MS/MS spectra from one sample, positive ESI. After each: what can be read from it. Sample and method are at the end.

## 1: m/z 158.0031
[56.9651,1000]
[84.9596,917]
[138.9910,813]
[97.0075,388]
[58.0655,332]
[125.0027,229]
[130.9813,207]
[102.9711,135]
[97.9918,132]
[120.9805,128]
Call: Probably not a sample metabolite as such: calcium adduct ion, CaC8H6O+. Estimated probability 0.54. Retention 3.8 min.

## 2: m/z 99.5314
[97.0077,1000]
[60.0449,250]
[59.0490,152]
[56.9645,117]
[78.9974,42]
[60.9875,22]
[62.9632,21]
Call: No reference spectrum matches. No confident formula. Retention 3.9 min.

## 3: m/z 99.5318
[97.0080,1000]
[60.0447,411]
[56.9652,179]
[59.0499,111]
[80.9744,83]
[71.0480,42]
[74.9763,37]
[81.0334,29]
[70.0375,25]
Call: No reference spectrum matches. No confident formula. Retention 4.0 min.

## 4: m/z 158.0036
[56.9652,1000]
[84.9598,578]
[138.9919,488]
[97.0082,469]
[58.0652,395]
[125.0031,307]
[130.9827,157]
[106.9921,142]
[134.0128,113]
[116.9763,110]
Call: Probably not a sample metabolite as such: calcium adduct ion, CaC8H6O+. Estimated probability 0.54. Retention 4.1 min.

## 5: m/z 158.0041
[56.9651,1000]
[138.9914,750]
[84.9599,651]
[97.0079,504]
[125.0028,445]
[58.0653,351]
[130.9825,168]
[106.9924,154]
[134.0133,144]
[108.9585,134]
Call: Probably not a sample metabolite as such: calcium adduct ion, CaC8H6O+. Estimated probability 0.54. Retention 4.1 min.

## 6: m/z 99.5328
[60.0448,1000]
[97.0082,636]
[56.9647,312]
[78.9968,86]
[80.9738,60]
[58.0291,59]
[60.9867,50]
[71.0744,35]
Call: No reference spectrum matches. No confident formula. Retention 4.4 min.

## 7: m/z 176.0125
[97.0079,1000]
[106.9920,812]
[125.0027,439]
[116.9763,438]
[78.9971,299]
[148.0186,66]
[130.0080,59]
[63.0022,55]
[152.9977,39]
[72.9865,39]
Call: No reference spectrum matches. Tentative formulas, best first: C4H6N3O3S+ (score 0.53, explains 93%). If right, neutral C4H5N3O3S, [M+H]+. If C4H6N3O3S+: fragment formulas: 148.0186 C3H6N3O2S+, 130.0080 C3H4N3OS+, 116.9763 C2HN2O2S+. Retention 4.4 min.

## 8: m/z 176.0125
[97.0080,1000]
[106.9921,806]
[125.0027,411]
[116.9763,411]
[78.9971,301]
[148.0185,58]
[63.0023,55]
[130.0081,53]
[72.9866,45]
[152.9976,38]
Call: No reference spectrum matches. Tentative formulas, best first: C4H6N3O3S+ (score 0.53, explains 92%). If right, neutral C4H5N3O3S, [M+H]+. If C4H6N3O3S+: assigned ions: 148.0185 C3H6N3O2S+, 130.0081 C3H4N3OS+, 116.9763 C2HN2O2S+. Retention 4.6 min.

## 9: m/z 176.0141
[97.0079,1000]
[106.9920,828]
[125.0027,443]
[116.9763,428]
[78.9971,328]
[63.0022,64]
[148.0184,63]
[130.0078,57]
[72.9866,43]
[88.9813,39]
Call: Probably not a sample metabolite as such: calcium adduct ion, CaC8H8O2+. Estimated probability 0.65. Retention 4.9 min.

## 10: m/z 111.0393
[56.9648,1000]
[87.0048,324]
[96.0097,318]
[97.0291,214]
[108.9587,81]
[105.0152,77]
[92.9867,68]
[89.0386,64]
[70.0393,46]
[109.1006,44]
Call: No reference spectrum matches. No confident formula. Retention 5.0 min.

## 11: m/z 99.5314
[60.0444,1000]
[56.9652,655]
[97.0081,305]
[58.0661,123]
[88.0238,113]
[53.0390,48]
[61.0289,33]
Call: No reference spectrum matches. No confident formula. Retention 5.1 min.

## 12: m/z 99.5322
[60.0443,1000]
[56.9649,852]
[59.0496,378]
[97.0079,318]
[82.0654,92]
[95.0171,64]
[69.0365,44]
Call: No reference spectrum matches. No confident formula. Retention 5.1 min.

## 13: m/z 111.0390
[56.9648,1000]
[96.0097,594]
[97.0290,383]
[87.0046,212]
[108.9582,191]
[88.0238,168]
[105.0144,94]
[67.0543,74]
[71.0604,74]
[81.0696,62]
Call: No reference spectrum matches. No confident formula. Retention 5.2 min.

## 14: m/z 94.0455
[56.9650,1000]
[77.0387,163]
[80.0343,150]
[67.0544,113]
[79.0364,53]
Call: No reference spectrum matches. No confident formula. Retention 5.2 min.

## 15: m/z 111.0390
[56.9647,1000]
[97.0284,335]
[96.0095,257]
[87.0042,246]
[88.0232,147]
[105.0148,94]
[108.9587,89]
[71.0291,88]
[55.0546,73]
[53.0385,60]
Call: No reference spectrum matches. No confident formula. Retention 5.3 min.

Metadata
Organism or sample type: Taonia atomaria
Acquired on: LCMS-qTOF
Preparation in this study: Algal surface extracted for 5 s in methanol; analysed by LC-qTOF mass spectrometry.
Extract: methanol, 5 s surface dip
Material: algal surface extract
Data set: Taonia atomaria EMPREINTES project
Keywords: Seaweed Surface Metabolomics
